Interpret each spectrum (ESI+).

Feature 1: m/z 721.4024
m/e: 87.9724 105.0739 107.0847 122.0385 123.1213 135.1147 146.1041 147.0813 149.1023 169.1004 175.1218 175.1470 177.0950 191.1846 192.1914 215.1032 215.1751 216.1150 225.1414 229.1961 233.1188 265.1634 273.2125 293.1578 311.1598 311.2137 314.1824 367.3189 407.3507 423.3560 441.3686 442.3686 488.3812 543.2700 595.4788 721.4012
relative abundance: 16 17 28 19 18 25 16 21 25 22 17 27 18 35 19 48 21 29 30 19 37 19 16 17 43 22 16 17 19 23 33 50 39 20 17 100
annotation: - - [C8H11+] - - - - - - [C13H13+] [C11H15N2+] [C13H19+] - - - [C9H15N2O4+] [C11H23N2O2+] [C14H16O2+•] - - [C17H15N+•] [C12H25O6+] - [C13H25O7+] [C15H23N2O5+] - [C15H26N2O5+•] [C23H43O3+] [C26H47O3+] [C25H47N2O3+] - [C29H48NO2+] - - - [precursor]
Result: Best ion formula, uncertain: C41H57N2O9+. Another ion of the same compound would help confirm this. RT = 726 s

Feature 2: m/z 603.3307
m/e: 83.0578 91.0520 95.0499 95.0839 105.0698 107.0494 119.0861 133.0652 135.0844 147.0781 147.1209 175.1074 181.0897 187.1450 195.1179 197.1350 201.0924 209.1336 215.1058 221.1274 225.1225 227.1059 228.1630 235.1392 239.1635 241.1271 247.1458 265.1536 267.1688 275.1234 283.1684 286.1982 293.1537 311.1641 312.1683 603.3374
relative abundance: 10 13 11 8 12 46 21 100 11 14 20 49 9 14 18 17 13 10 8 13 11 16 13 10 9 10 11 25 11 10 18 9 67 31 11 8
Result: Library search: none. No confident formula. Small ions: 119.0861 C9H11+, 107.0494 C7H7O+, 105.0698 C8H9+, 95.0499 C6H7O+. RT = 726 s

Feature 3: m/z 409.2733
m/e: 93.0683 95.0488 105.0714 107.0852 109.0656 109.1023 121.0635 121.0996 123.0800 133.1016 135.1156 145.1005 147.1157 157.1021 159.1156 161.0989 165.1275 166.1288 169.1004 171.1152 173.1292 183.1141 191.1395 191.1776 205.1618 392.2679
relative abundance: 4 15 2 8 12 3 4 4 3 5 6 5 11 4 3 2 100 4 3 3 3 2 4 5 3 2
annotation: - [C6H7O+] - [C8H11+] - - - - - - [C10H15+] [C11H13+] [C11H15+] - - - [C11H17O+] - - - - - - [C14H23+] - -
Result: Best ion formula, uncertain: C27H37O3+. RT = 716 s

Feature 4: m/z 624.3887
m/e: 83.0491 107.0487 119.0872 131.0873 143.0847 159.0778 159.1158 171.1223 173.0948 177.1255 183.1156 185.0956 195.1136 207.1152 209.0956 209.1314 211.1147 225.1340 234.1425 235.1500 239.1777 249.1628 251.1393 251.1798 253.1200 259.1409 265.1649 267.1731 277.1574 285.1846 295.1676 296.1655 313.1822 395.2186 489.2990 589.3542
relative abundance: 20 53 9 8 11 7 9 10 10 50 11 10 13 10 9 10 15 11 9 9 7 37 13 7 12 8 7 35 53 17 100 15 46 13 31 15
annotation: [C5H7O+] [C7H7O+] - - [C11H11+] - [C12H15+] - [C12H13O+] - [C14H15+] [C13H13O+] - [C16H15+] [C15H13O+] [C16H17+] - [C12H19NO3+•] - - [C18H23+] [C19H21+] - [C19H23+] [C17H17O2+] - [C12H25O6+] [C19H23O+] [C20H21O+] [C19H25O2+] [C20H23O2+] - [C23H23N+•] [C25H31O4+] [C32H41O4+ loss of C5H13NO3] -
Result: Best ion formula, uncertain: C37H54NO7+. RT = 718 s

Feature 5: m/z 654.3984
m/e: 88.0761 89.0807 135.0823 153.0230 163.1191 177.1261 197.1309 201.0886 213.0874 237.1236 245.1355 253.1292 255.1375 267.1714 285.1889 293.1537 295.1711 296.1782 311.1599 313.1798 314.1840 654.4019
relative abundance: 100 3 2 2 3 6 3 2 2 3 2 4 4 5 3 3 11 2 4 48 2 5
annotation: [C4H10NO+] - - - - [C12H17O+] - - - - - - - - - - - - - [C20H25O3+] - [precursor]
Result: Best ion formula, uncertain: C38H56NO8+. RT = 723 s

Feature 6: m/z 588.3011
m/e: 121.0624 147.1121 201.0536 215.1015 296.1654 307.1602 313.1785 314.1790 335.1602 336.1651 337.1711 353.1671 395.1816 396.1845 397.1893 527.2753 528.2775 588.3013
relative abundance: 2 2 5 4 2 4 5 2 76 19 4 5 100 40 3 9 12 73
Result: C34H44NaO7+; most likely C34H44O7 as [M+Na]+. No structure assigned. The selected precursor is its M+1 isotope peak. RT = 677 s

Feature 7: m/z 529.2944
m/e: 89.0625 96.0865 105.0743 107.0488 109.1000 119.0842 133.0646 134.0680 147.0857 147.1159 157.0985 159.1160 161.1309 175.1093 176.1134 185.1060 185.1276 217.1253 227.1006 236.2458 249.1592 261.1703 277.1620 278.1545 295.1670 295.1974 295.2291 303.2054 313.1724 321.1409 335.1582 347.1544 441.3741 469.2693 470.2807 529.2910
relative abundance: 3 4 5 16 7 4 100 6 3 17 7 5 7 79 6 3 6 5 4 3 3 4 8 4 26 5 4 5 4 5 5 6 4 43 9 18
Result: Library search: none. No confident formula. Small ions: 159.1160 C12H15+, 147.1159 C11H15+, 109.1000 C8H13+. RT = 686 s

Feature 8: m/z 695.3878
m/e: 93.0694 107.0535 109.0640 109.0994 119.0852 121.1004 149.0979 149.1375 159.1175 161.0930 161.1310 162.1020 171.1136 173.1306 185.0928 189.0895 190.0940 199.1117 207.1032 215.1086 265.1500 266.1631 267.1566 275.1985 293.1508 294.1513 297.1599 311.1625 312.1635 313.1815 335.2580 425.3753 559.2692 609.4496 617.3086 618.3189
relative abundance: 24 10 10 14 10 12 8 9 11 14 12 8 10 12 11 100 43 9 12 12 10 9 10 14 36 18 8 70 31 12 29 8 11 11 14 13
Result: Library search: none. No confident formula. Small ions: 119.0852 C9H11+, 93.0694 C7H9+. RT = 681 s

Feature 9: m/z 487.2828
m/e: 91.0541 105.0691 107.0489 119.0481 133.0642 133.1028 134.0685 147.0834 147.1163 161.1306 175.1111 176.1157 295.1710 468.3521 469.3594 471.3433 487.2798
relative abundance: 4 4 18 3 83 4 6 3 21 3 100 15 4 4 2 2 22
annotation: - [C8H9+] [C7H7O+] - [C9H9O+] - - - [C11H15+] - [C12H15O+] - - - - - [precursor]
Result: Best ion formula, uncertain: C32H39O4+. RT = 674 s

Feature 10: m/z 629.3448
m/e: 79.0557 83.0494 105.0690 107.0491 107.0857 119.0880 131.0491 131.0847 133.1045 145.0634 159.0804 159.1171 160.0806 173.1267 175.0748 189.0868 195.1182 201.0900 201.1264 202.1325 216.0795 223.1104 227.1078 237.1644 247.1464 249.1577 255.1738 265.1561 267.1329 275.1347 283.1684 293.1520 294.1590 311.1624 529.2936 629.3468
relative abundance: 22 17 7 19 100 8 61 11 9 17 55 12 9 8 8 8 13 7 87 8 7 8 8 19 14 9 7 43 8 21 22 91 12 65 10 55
annotation: - [C5H7O+] [C8H9+] [C7H7O+] [C8H11+] - [C9H7O+] [C10H11+] - [C10H9O+] [C11H11O+] [C12H15+] - - [C11H11O2+] - - [C13H13O2+] [C14H17O+] - - [C16H15O+] - [C18H21+] [C19H19+] - [C18H23O+] [C19H21O+] - - [C19H23O2+] [C20H21O2+] [C20H22O2+•] [C20H23O3+] [C34H41O5+ loss of C5H8O2] [precursor]
Result: Best ion formula, uncertain: C39H49O7+. Another ion of the same compound would help confirm this. RT = 709 s

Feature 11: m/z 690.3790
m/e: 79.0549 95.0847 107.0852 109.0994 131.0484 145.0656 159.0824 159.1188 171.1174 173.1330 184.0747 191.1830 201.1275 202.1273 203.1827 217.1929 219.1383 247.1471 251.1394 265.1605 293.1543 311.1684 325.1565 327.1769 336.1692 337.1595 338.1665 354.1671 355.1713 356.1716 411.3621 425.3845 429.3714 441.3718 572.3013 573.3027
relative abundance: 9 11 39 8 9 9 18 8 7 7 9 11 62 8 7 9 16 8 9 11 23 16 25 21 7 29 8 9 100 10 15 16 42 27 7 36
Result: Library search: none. No confident formula. Small ions: 173.1330 C13H17+, 107.0852 C8H11+, 95.0847 C7H11+, 79.0549 C6H7+. RT = 712 s

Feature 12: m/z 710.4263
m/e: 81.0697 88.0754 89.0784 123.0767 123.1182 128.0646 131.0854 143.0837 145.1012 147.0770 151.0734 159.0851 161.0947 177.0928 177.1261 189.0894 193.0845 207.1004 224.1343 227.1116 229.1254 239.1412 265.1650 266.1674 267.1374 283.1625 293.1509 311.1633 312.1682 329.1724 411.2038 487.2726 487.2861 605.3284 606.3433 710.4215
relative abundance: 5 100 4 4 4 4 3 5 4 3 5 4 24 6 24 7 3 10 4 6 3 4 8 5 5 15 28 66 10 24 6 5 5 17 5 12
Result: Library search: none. No confident formula. Small ions: 88.0754 C4H10NO+, 81.0697 C6H9+. RT = 697 s

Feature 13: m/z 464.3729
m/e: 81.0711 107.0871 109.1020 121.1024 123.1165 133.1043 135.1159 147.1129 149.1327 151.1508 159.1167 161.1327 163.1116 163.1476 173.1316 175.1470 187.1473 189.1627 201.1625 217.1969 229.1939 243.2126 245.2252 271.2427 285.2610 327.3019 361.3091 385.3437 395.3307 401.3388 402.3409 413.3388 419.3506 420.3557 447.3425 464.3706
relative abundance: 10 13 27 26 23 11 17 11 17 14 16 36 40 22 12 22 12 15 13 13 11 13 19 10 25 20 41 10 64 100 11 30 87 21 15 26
annotation: - - - - [C9H15+] - [C10H15+] - [C11H17+] - [C12H15+] [C12H17+] [C11H15O+] [C12H19+] [C13H17+] [C13H19+] [C14H19+] [C14H21+] [C15H21+] - [C17H25+] - [C18H29+] [C20H31+ loss of C8H19NO4] - [C24H39+ loss of C4H11NO4] [C24H41O2+ loss of C4H9NO2] [C27H45O+ loss of CH5NO3] - [C27H45O2+ loss of CH5NO2] - - [C27H47O3+ loss of CH3NO] - [C28H47O4+ loss of NH3] [precursor]
Result: Best ion formula, uncertain: C28H50NO4+. RT = 675 s

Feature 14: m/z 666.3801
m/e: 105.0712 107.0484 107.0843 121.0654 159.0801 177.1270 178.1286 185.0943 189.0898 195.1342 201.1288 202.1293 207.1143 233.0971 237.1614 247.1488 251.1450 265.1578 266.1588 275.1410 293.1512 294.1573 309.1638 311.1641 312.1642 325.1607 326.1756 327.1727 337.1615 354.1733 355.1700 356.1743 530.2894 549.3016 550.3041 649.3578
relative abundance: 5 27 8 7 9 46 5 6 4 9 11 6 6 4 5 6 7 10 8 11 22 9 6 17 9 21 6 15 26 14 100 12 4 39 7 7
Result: Best ion formula, uncertain: C39H54NO8+. The selected precursor is its M+2 isotope peak. RT = 703 s

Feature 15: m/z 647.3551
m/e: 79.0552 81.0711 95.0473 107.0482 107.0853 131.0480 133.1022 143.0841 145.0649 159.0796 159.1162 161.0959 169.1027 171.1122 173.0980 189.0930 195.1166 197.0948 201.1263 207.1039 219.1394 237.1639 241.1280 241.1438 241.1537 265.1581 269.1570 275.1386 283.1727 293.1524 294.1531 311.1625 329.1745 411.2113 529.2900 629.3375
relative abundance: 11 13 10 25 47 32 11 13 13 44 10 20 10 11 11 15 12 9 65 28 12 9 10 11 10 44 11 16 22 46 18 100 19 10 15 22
annotation: - - - [C7H7O+] [C8H11+] [C9H7O+] - [C11H11+] [C10H9O+] [C11H11O+] [C12H15+] [C11H13O+] - - - - [C15H15+] [C14H13O+] [C14H17O+] - - [C18H21+] [C9H21O7+] [C13H21O4+] - [C19H21O+] [C11H25O7+] - [C12H27O7+] [C20H21O2+] - [C20H23O3+] [C20H25O4+] - [C34H41O5+ loss of C5H10O3] -
Result: Best ion formula, uncertain: C39H51O8+. RT = 717 s

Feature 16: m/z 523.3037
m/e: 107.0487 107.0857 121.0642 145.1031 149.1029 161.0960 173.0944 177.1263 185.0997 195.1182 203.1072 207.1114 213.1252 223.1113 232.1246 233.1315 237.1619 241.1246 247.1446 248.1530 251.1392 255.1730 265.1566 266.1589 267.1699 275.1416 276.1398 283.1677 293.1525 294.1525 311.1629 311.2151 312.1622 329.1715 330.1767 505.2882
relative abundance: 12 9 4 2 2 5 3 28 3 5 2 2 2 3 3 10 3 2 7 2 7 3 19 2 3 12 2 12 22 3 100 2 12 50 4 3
annotation: [C7H7O+] [C8H11+] [C8H9O+] - - [C11H13O+] - [C12H17O+] - - - - - - - [C18H17+] - - - - - - [C19H21O+] - - [C20H19O+] - [C19H23O2+] [C20H21O2+] - [C20H23O3+] - - [C20H25O4+ loss of C12H18O2] - -
Result: Best ion formula, uncertain: C32H43O6+. RT = 692 s

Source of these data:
Source given for the study: eudicotyledons
Acquired on: Maxis II q-TOF
Preparation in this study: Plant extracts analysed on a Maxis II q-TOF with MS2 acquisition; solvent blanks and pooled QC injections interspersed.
Dataset: Various plant parts
Tags: Euphorbia, LC-MS
